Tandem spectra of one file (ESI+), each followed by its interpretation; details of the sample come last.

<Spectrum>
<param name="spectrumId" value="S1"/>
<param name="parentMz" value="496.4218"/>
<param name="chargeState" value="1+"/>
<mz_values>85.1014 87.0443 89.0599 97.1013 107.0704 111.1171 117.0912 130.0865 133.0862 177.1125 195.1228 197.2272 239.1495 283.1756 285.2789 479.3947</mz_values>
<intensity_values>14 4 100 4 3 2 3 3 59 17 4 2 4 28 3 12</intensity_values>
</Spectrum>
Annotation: Likely formula C26H54O7 ([M+NH4]+, ion C26H58NO7+). Likely class: Organooxygen compounds. Retention 13.0 min.
Ranked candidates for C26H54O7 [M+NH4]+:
3,6,9,12,15,18-Hexaoxadotriacontan-1-ol, CCCCCCCCCCCCCCOCCOCCOCCOCCOCCOCCO: 30%
CCCCCCCCCCCCC(C)OCCOCCOCCOCCOCCOCCO (in silico): 7%
something else: 63%
Peak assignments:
85.1014: C6H13+
97.1013: C7H13+
283.1756: C12H27O7+
479.3947: C26H55O7+ (loss of NH3)

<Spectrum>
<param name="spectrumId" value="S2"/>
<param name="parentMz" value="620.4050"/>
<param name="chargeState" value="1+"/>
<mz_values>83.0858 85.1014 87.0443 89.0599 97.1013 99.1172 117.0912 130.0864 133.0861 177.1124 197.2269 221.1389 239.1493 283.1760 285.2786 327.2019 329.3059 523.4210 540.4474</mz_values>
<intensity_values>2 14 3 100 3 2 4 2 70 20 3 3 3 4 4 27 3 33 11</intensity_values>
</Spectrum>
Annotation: Likely CCCCCCCCCCCCCCOCCOCCOCCOCCOCCOCCOCCOS(=O)(=O)O or a close isomer (C28H58O11S, [M+NH4]+). Likely class: Organic sulfuric acids and derivatives. Retention 13.0 min.
Ranked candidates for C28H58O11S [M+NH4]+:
CCCCCCCCCCCCCCOCCOCCOCCOCCOCCOCCOCCOS(=O)(=O)O: 72%
something else: 28%
Peak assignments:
85.1014: C6H13+
89.0599: C4H9O2+
177.1124: C8H17O4+
285.2786: C18H37O2+
327.2019: C14H31O8+
523.4210: C28H59O8+ (loss of H3NO3S)

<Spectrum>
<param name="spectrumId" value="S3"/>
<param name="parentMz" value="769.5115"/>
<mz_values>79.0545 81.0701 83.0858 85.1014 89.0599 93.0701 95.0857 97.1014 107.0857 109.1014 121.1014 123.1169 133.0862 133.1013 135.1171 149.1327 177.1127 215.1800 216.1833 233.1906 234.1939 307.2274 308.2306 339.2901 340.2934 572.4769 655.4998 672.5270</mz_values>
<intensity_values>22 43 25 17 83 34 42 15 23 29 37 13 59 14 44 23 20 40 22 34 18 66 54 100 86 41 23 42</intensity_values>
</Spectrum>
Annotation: Fragments with one fitting formula: 149.1327 C11H17+, 135.1171 C10H15+, 123.1169 C9H15+, 121.1014 C9H13+, 109.1014 C8H13+, 107.0857 C8H11+, 97.1014 C7H13+, 95.0857 C7H11+, 93.0701 C7H9+, 89.0599 C4H9O2+, 85.1014 C6H13+, 83.0858 C6H11+, 81.0701 C6H9+, 79.0545 C6H7+. Possible markers: 89.0599 (polyethylene glycol unit). No confident formula. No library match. Retention 13.0 min.

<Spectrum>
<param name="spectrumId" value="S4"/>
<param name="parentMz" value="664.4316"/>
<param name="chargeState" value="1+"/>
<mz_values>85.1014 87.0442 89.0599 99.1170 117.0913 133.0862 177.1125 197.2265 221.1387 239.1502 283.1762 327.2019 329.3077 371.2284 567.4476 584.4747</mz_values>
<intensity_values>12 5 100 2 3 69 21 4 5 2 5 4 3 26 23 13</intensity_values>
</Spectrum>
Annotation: Tentatively CCCCCCCCCCCCCCOCCOCCOCCOCCOCCOCCOCCOCCOS(=O)(=O)O or a related isomer (C30H62O12S, [M+NH4]+). Likely class: Organic sulfuric acids and derivatives. Retention 13.0 min.
Ranked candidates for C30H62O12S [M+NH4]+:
CCCCCCCCCCCCCCOCCOCCOCCOCCOCCOCCOCCOCCOS(=O)(=O)O: 69%
something else: 31%
Peak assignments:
85.1014: C6H13+
87.0442: C4H7O2+
89.0599: C4H9O2+
177.1125: C8H17O4+
221.1387: C10H21O5+
283.1762: C12H27O7+
371.2284: C16H35O9+
567.4476: C30H63O9+ (loss of H3NO3S)

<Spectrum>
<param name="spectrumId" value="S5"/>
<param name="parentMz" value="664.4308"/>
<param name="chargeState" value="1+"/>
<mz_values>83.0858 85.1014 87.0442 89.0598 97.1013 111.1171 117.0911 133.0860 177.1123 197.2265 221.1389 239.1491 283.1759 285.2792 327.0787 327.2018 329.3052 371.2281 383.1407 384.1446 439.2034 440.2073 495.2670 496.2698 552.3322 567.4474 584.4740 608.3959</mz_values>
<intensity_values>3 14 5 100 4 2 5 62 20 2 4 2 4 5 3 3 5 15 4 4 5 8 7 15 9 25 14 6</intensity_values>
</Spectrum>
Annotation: Likely formula C30H62O12S ([M+NH4]+, ion C30H66NO12S+). Likely class: Organic sulfuric acids and derivatives. Retention 13.1 min.
Ranked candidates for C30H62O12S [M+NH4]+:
CCCCCCCCCCCCCCOCCOCCOCCOCCOCCOCCOCCOCCOS(=O)(=O)O: 50%
something else: 50%
Peak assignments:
85.1014: C6H13+
87.0442: C4H7O2+
89.0598: C4H9O2+
117.0911: C6H13O2+
177.1123: C8H17O4+
285.2792: C18H37O2+
329.3052: C20H41O3+
371.2281: C16H35O9+
567.4474: C30H63O9+ (loss of H3NO3S)

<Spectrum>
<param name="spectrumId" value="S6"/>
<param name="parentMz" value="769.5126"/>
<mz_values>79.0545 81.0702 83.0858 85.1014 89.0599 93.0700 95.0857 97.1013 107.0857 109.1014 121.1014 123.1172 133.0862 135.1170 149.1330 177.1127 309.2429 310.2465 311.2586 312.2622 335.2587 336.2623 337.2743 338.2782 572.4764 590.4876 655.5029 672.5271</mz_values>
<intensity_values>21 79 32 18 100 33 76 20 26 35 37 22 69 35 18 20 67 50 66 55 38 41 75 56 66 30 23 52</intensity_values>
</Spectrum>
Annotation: Fragments with one fitting formula: 149.1330 C11H17+, 135.1170 C10H15+, 123.1172 C9H15+, 121.1014 C9H13+, 109.1014 C8H13+, 107.0857 C8H11+, 97.1013 C7H13+, 95.0857 C7H11+, 93.0700 C7H9+, 89.0599 C4H9O2+, 85.1014 C6H13+, 83.0858 C6H11+, 81.0702 C6H9+, 79.0545 C6H7+. Possible markers: 89.0599 (polyethylene glycol unit). No confident formula. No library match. Retention 12.9 min.

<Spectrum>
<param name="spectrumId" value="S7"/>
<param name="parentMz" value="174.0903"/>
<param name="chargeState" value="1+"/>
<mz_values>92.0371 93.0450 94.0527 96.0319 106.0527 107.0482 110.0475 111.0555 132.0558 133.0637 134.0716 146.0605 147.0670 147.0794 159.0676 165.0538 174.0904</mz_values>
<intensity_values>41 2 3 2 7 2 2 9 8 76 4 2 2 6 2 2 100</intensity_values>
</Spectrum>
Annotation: Fragments with one fitting formula: 134.0716 C7H8N3+, 132.0558 C7H6N3+. No confident formula. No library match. Retention 12.9 min.

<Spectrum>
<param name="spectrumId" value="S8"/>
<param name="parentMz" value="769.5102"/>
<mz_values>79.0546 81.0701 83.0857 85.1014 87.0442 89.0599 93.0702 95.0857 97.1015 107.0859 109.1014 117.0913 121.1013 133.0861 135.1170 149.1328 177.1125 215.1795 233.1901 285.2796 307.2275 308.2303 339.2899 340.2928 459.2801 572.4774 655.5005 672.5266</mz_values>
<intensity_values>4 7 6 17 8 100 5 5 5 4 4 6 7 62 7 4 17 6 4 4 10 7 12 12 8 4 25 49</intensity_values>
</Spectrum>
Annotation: Fragments with one fitting formula: 135.1170 C10H15+, 121.1013 C9H13+, 117.0913 C6H13O2+, 95.0857 C7H11+, 93.0702 C7H9+, 89.0599 C4H9O2+, 87.0442 C4H7O2+, 85.1014 C6H13+, 83.0857 C6H11+, 81.0701 C6H9+. Possible markers: 89.0599 (polyethylene glycol unit). No confident formula. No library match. Retention 13.1 min.

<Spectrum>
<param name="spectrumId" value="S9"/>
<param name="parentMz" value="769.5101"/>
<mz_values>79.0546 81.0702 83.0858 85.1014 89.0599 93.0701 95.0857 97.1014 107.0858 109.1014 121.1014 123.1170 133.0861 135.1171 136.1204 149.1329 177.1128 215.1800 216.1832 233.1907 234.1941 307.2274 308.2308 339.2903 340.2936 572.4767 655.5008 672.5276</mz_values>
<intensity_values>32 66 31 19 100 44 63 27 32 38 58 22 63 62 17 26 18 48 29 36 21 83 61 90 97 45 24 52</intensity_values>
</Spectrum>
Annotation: Fragments with one fitting formula: 149.1329 C11H17+, 135.1171 C10H15+, 123.1170 C9H15+, 121.1014 C9H13+, 109.1014 C8H13+, 107.0858 C8H11+, 97.1014 C7H13+, 95.0857 C7H11+, 93.0701 C7H9+, 89.0599 C4H9O2+, 85.1014 C6H13+, 83.0858 C6H11+, 81.0702 C6H9+, 79.0546 C6H7+. Possible markers: 89.0599 (polyethylene glycol unit). No confident formula. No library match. Retention 13.0 min.

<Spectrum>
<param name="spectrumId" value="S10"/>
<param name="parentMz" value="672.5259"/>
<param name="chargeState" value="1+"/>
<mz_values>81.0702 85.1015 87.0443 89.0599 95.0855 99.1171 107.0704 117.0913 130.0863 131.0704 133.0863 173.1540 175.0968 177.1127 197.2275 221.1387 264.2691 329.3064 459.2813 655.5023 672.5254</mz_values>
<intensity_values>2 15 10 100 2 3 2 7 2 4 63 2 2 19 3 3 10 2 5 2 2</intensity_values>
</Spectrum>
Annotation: Likely formula C34H70O11 ([M+NH4]+, ion C34H74NO11+). Likely class: Organooxygen compounds. Retention 12.9 min.
Ranked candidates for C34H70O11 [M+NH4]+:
CCCCCCCCCCCCCCOCCOCCOCCOCCOCCOCCOCCOCCOCCOCCO: 28%
CCCCCCCCCCCCC(C)OCCOCCOCCOCCOCCOCCOCCOCCOCCOCCO (in silico): 5%
something else: 67%
Peak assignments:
85.1015: C6H13+
87.0443: C4H7O2+
89.0599: C4H9O2+
117.0913: C6H13O2+
131.0704: C6H11O3+
177.1127: C8H17O4+
264.2691: C18H34N+
459.2813: C20H43O11+
672.5254: C34H74NO11+ precursor

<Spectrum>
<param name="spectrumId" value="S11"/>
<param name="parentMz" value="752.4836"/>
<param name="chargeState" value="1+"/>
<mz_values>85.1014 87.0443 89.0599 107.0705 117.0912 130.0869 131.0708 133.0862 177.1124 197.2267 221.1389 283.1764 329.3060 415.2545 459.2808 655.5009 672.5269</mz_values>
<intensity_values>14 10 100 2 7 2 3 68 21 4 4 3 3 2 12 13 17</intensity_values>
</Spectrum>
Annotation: Tentatively CCCCCCCCCCCCCCOCCOCCOCCOCCOCCOCCOCCOCCOCCOCCOS(=O)(=O)O or a related isomer (C34H70O14S, [M+NH4]+). Retention 12.9 min.
Ranked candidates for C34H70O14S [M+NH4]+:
CCCCCCCCCCCCCCOCCOCCOCCOCCOCCOCCOCCOCCOCCOCCOS(=O)(=O)O: 57%
something else: 43%
Peak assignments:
85.1014: C6H13+
87.0443: C4H7O2+
89.0599: C4H9O2+
117.0912: C6H13O2+
177.1124: C8H17O4+
197.2267: C14H29+
221.1389: C10H21O5+
459.2808: C20H43O11+
655.5009: C34H71O11+ (loss of H3NO3S)

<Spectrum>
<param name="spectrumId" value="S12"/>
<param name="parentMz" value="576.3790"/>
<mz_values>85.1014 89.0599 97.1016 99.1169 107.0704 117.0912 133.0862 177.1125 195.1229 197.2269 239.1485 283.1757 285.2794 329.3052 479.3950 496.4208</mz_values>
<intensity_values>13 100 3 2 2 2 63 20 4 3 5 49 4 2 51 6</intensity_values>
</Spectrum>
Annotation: Tentatively CCCCCCCCCCCCCCOCCOCCOCCOCCOCCOCCOS(=O)(=O)O or a related isomer (C26H54O10S, [M+NH4]+). Likely class: Organic sulfuric acids and derivatives. Retention 12.9 min.
Ranked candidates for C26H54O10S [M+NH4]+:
CCCCCCCCCCCCCCOCCOCCOCCOCCOCCOCCOS(=O)(=O)O: 53%
something else: 47%
Peak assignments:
85.1014: C6H13+
89.0599: C4H9O2+
177.1125: C8H17O4+
195.1229: C8H19O5+
239.1485: C10H23O6+
283.1757: C12H27O7+
285.2794: C18H37O2+
479.3950: C26H55O7+ (loss of H3NO3S)

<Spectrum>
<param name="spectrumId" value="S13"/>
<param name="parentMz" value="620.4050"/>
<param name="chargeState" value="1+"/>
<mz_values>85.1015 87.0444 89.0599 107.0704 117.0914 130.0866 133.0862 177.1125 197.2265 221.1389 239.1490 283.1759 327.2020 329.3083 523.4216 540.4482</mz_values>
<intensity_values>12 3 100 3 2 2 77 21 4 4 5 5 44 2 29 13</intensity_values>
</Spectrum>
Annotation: Likely CCCCCCCCCCCCCCOCCOCCOCCOCCOCCOCCOCCOS(=O)(=O)O or a close isomer (C28H58O11S, [M+NH4]+). Likely class: Organic sulfuric acids and derivatives. Retention 12.9 min.
Ranked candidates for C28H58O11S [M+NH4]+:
CCCCCCCCCCCCCCOCCOCCOCCOCCOCCOCCOCCOS(=O)(=O)O: 72%
something else: 28%
Peak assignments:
85.1015: C6H13+
89.0599: C4H9O2+
177.1125: C8H17O4+
221.1389: C10H21O5+
239.1490: C10H23O6+
283.1759: C12H27O7+
327.2020: C14H31O8+
523.4216: C28H59O8+ (loss of H3NO3S)

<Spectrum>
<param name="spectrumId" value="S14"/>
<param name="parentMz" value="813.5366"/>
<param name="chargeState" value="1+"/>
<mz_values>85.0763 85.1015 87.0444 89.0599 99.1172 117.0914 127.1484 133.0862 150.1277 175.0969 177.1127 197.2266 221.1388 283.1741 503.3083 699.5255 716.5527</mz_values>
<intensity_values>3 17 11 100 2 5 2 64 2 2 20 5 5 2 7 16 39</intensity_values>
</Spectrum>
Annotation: Fragments with one fitting formula: 89.0599 C4H9O2+, 87.0444 C4H7O2+, 85.1015 C6H13+. Possible markers: 89.0599 (polyethylene glycol unit). No confident formula. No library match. Retention 12.9 min.

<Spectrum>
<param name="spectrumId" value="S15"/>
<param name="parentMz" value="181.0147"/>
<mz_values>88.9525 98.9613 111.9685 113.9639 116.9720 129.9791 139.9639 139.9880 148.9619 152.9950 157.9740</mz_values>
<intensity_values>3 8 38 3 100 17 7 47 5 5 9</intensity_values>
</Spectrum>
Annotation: Reads as inorganic or metal-containing ion. Retention 13.1 min.

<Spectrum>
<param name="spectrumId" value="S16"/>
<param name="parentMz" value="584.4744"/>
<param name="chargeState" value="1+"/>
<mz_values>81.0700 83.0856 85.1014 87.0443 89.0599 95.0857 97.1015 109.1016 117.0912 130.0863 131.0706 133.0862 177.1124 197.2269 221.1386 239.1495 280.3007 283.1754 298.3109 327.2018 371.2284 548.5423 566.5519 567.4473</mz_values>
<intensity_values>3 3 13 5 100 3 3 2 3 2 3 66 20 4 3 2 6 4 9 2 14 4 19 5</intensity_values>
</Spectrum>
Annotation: Tentatively CCCCCCCCCCCCCCOCCOCCOCCOCCOCCOCCOCCOCCO or a related isomer (C30H62O9, [M+NH4]+). Likely class: Organooxygen compounds. Retention 13.0 min.
Ranked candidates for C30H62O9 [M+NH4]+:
CCCCCCCCCCCCCCOCCOCCOCCOCCOCCOCCOCCOCCO: 37%
something else: 63%
Peak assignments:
85.1014: C6H13+
87.0443: C4H7O2+
89.0599: C4H9O2+
177.1124: C8H17O4+
280.3007: C19H38N+
298.3109: C19H40NO+
371.2284: C16H35O9+
567.4473: C30H63O9+ (loss of NH3)

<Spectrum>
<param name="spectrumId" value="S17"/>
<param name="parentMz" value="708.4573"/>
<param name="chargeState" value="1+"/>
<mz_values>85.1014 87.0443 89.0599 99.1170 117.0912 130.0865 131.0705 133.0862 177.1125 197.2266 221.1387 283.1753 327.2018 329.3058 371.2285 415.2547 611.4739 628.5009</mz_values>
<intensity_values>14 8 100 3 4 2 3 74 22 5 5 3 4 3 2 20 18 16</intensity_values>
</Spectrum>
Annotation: Likely formula C32H66O13S ([M+NH4]+, ion C32H70NO13S+). Likely class: Organic sulfuric acids and derivatives. Retention 12.9 min.
Ranked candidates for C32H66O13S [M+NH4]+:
CCCCCCCCCCCCCCOCCOCCOCCOCCOCCOCCOCCOCCOCCOS(=O)(=O)O: 50%
something else: 50%
Peak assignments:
85.1014: C6H13+
87.0443: C4H7O2+
89.0599: C4H9O2+
177.1125: C8H17O4+
197.2266: C14H29+
221.1387: C10H21O5+
415.2547: C18H39O10+
611.4739: C32H67O10+ (loss of H3NO3S)

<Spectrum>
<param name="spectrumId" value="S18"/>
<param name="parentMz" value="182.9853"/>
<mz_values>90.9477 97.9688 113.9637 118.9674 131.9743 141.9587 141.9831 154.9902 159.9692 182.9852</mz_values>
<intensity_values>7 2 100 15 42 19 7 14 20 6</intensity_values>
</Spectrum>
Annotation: Reads as inorganic or metal-containing ion. Retention 13.1 min.

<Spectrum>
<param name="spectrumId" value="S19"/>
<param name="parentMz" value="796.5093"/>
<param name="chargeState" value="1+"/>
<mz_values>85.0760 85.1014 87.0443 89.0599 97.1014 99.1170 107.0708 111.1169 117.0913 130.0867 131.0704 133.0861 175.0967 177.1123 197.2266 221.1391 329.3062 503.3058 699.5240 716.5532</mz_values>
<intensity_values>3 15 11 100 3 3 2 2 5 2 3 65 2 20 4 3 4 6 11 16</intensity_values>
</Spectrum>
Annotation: Tentatively CCCCCCCCCCCCCCOCCOCCOCCOCCOCCOCCOCCOCCOCCOCCOCCOS(=O)(=O)O or a related isomer (C36H74O15S, [M+NH4]+). Retention 13.0 min.
Ranked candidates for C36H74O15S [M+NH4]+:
CCCCCCCCCCCCCCOCCOCCOCCOCCOCCOCCOCCOCCOCCOCCOCCOS(=O)(=O)O: 57%
something else: 43%
Peak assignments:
85.1014: C6H13+
87.0443: C4H7O2+
89.0599: C4H9O2+
117.0913: C6H13O2+
177.1123: C8H17O4+
197.2266: C14H29+
503.3058: C22H47O12+
699.5240: C36H75O12+ (loss of H3NO3S)

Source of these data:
Source given for the study: environmental samples
Acquired on: Q Exactive
Preparation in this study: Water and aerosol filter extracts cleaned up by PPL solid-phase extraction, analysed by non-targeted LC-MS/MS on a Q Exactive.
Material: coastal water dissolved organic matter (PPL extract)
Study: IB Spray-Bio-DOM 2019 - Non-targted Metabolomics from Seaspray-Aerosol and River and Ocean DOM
